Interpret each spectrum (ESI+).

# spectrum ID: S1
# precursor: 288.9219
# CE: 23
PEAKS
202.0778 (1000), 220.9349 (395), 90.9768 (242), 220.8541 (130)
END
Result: Reads as inorganic or metal-containing ion. This scan alone may not settle the call. (p = 0.78). Elutes at 1726 s.

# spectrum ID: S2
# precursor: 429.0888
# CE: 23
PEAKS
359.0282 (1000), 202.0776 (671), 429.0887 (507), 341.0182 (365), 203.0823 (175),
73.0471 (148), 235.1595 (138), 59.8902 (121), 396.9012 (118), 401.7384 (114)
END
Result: Reads as siloxane background ion. (p = 0.95). Elutes at 1726 s.

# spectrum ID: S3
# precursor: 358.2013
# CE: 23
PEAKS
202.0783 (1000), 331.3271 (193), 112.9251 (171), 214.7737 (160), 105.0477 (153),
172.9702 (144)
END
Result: Ion formula probably C21H28NO4+. This ion alone may not settle the call. Some main peaks are unassigned, so the spectrum may be mixed. Elutes at 1727 s.

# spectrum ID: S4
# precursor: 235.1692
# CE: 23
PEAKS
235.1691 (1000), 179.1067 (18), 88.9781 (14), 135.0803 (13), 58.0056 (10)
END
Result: Ion formula probably C15H23O2+. (p = 0.85). Elutes at 1724 s.
Ranked candidates for C15H22O2 [M+H]+: 3,5-Ditert-butyl-4-hydroxybenzaldehyde, CC(C)(C)c1cc(C=O)cc(C(C)(C)C)c1O, p=0.15; 3,5-Di-tert-butylsalicylaldehyde, CC(C)(C)c1cc(C=O)c(O)c(C(C)(C)C)c1, p=0.10; something else, p=0.75
Annotated peaks: m/z 135.0803 C9H11O+ loss of C6H12O; m/z 179.1067 C11H15O2+ loss of C4H8; m/z 235.1691 precursor

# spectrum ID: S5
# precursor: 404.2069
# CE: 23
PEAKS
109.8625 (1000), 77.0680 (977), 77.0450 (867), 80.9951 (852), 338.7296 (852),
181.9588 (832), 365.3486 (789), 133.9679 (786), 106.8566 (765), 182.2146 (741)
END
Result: Ion formula probably C22H30NO6+. This ion alone may not settle the call. Some main peaks are unassigned, so the spectrum may be mixed. Elutes at 1723 s.

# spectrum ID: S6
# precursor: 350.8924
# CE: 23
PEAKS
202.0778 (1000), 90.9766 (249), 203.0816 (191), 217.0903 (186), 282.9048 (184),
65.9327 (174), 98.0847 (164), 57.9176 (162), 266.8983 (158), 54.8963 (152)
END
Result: Reads as inorganic or metal-containing ion. This scan alone may not settle the call. (p = 0.78). Elutes at 1727 s.

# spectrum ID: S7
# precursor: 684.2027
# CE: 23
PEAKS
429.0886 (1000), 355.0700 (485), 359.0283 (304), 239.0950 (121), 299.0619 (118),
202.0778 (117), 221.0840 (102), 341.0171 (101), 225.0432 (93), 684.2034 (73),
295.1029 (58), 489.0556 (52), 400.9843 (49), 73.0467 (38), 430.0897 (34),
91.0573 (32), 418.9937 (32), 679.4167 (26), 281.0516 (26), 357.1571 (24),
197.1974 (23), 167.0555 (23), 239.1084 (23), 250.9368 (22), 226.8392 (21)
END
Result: Reads as siloxane background ion. (p = 0.95). Elutes at 1726 s.

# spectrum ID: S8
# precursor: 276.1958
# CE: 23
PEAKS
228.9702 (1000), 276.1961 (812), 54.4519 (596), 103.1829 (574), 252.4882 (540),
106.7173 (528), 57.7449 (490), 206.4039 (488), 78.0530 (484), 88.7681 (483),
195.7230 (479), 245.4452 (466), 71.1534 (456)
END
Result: Ion formula probably C17H26NO2+. This ion alone may not settle the call. Some main peaks are unassigned, so the spectrum may be mixed. Elutes at 1721 s.

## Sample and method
Organism: Homo sapiens
Mass spectrometer: Thermo Orbitrap Exploris 240
Material: cultured fibroblast cells
Time: 48 hours post infection
Strain: HFF-hTERT fibroblasts
Treatment: HCMV infection (TB40/E-GFP)
Sample: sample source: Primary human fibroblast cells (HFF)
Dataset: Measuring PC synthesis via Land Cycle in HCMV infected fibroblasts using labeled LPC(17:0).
